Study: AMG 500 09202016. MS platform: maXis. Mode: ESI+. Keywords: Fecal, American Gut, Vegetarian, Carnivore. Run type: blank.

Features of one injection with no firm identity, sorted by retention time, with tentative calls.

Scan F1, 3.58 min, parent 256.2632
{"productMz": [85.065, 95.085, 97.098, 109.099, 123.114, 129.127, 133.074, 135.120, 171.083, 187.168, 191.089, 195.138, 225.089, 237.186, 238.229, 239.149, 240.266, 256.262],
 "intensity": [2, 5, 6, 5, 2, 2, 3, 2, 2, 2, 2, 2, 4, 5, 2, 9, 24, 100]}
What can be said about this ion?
Tentative composition C16H34NO+.

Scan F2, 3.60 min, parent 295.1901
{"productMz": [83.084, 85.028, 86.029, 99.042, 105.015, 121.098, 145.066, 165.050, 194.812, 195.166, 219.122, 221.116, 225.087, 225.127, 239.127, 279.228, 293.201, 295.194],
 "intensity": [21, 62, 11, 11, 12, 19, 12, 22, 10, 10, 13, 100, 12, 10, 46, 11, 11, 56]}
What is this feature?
Ranked ion formulas (unconfirmed): C17H27O4+ (33% of fragment height). Losses from the precursor: C4H8 to 239.127. By mass alone: 85.028 C4H5O2+.

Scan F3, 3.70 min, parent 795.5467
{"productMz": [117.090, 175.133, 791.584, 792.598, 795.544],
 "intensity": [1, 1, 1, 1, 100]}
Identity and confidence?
Tentative composition C39H80NaO14+. This ion alone may not settle the call.

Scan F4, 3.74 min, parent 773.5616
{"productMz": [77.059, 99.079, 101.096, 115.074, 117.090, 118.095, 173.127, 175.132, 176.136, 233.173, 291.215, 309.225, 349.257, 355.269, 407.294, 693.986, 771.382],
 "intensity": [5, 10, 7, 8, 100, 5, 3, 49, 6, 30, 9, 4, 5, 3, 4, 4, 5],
 "ann": ["C3H9O2+", "", "C6H13O+", "C6H11O2+", "C6H13O2+", "", "", "C9H19O3+", "", "C12H25O4+", "C15H31O5+", "", "C18H37O6+", "", "", "", ""]}
Best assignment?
[M+H]+ of C39H80O14; best candidate, uncertain: CC(O)COC(C)COC(C)COC(C)COC(C)COC(C)COC(C)COC(C)COC(C)COC(C)COC(C)COC(C)COC(C)CO. Likely class: Organooxygen compounds.
Chance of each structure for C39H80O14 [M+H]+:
  CC(O)COC(C)COC(C)COC(C)COC(C)COC(C)COC(C)COC(C)COC(C)COC(C)COC(C)COC(C)COC(C)CO 0.60
  none of these 0.40

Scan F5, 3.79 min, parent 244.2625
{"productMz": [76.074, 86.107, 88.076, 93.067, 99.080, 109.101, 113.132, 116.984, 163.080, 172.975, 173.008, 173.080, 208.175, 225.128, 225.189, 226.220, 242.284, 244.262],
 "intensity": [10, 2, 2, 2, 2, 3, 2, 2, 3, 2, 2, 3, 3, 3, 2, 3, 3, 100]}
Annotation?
By mass alone: 113.132 C8H17+, 88.076 C4H10NO+.

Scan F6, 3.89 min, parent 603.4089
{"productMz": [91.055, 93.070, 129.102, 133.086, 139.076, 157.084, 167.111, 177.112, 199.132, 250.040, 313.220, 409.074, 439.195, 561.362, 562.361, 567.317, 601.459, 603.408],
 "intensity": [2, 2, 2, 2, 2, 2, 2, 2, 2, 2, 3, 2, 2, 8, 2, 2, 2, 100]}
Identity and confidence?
Losses from the precursor: C3H6 to 561.362. By mass alone: 139.076 C8H11O2+, 133.086 C6H13O3+, 93.070 C7H9+, 91.055 C7H7+. Possible markers: 133.086 (polyethylene glycol unit), 91.055 (benzyl or tropylium).

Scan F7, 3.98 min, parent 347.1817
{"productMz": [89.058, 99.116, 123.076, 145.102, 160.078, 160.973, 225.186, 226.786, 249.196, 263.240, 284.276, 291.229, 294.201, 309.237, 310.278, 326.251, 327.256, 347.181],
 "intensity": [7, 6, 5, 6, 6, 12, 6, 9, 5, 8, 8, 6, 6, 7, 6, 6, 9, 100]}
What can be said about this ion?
By mass alone: 145.102 C11H13+, 99.116 C7H15+.

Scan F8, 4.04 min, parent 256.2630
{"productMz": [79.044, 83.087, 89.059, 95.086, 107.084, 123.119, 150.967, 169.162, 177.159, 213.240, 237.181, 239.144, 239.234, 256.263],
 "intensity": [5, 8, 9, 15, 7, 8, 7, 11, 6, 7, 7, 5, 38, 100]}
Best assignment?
Tentative composition C16H34NO+. This ion alone may not settle the call.

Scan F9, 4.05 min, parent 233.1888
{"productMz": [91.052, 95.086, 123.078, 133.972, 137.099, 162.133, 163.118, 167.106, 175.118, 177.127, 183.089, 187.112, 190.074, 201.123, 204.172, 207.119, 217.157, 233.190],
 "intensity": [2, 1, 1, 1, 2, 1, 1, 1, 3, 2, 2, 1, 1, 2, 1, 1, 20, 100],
 "ann": ["", "C7H11+", "", "", "", "", "", "", "", "C12H17O+", "", "", "", "", "", "", "C15H21O+", "C16H25O+ (precursor)"]}
What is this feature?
Ion C16H25O+, likely [M+H]+ of C16H24O; structure open. A better scan would help confirm this.

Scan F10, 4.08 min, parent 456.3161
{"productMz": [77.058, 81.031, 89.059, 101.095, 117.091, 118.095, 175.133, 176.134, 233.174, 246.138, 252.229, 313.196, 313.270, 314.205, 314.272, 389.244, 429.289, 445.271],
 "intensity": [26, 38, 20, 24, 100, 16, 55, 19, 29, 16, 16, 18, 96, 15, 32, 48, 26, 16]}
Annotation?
By mass alone: 117.091 C6H13O2+, 89.059 C4H9O2+. Possible markers: 89.059 (polyethylene glycol unit).

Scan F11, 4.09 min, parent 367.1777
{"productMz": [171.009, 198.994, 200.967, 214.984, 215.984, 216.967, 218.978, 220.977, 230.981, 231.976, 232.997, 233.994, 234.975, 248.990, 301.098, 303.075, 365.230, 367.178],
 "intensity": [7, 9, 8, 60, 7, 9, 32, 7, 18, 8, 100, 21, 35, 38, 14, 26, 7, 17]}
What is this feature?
Probably not a sample metabolite as such: iron adduct ion, FeC15H35O6+.

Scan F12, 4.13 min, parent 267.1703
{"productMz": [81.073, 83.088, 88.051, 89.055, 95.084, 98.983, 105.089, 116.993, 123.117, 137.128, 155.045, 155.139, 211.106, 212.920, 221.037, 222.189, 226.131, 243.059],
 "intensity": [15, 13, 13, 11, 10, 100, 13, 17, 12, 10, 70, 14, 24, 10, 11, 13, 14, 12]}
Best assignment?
Tentative composition C12H28O4P+. A better scan would help confirm this. Some main peaks are unassigned, so the spectrum may be mixed.

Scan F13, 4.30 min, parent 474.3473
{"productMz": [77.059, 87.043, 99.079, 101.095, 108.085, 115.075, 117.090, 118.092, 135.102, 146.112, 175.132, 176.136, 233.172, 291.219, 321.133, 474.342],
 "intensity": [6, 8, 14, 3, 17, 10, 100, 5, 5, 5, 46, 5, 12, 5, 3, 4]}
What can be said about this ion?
By mass alone: 87.043 C4H7O2+, 77.059 C3H9O2+.

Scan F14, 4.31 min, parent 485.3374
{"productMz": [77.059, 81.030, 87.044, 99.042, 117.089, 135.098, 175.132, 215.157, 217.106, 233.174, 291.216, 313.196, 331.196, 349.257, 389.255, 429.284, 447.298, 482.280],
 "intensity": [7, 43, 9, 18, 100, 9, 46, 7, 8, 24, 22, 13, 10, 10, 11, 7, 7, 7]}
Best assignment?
By mass alone: 87.044 C4H7O2+, 77.059 C3H9O2+.

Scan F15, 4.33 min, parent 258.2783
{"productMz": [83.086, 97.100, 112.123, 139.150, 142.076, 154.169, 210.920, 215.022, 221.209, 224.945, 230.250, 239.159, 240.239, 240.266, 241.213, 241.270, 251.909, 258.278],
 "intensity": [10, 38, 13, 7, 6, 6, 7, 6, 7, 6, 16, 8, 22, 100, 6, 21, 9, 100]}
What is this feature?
Composition C16H36NO+; not identified further.
